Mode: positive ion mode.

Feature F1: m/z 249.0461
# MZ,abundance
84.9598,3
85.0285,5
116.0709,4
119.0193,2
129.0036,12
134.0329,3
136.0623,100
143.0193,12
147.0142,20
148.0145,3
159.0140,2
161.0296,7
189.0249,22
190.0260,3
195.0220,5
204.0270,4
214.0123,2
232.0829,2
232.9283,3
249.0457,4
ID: Losses from the precursor: C2H4O2 to 189.0249. No formula scored well. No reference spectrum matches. Retention time: 0.5 min.

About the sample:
Source: Mus musculus
MS platform: Q Exactive
Study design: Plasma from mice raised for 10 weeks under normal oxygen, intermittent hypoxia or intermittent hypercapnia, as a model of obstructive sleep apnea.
This injection: material: blood plasma; time: 10 weeks
Data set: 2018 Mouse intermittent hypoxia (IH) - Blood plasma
Tags: intermittent hypoxia, Blood plasma
Repository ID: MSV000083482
